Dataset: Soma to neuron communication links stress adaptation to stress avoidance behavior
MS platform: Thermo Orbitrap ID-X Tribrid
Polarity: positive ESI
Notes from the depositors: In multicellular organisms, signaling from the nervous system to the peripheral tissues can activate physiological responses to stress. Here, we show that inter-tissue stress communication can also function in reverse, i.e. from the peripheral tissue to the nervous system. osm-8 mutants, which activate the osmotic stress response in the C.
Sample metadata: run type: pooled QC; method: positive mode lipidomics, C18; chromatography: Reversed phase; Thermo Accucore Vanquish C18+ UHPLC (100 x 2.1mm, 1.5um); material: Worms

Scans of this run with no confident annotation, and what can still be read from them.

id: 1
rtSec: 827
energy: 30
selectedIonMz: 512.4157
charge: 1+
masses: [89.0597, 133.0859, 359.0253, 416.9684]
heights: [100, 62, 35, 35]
ion: ["C4H9O2+", "C6H13O3+", null, null]
-> C26H58NO8+; most likely C26H54O8 as [M+NH4]+. No structure assigned. Confidence 0.72.
Ranked candidates for C26H54O8 [M+NH4]+: Dodecylheptaglycol, CCCCCCCCCCCCOCCOCCOCCOCCOCCOCCOCCO: 26%; CCCCCCOCCOCCOCCOCCOCCOCCOCCOCCCCCC: 11%; CCCCCCCOCCOCCOCCOCCOCCOCCOCCOCCCCC: 9%; none of these: 54%

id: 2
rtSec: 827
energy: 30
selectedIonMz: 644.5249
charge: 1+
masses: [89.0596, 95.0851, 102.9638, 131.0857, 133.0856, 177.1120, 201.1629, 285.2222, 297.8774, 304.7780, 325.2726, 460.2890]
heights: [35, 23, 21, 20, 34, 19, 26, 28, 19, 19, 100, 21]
ion: [null, "C7H11+", null, "C10H11+", null, null, "C15H21+", null, null, null, "C20H37O3+", null]
-> C40H70NO5+; most likely C40H66O5 as [M+NH4]+. No structure assigned. Confidence 0.84.

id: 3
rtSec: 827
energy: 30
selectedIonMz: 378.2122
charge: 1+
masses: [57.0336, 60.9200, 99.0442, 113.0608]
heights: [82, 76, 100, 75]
ion: ["C3H5O+", null, "C5H7O2+", null]
-> C17H32NO8+; most likely C17H28O8 as [M+NH4]+. No structure assigned. A better scan would help confirm this. Confidence 0.86.
Ranked candidates for C17H28O8 [M+NH4]+: C(OCC(COCC1CO1)(COCC1CO1)COCC1CO1)C1CO1: 34%; CCC(=O)OCC(COC(=O)CC)(COC(=O)CC)COC(=O)CC: 5%; none of these: 61%
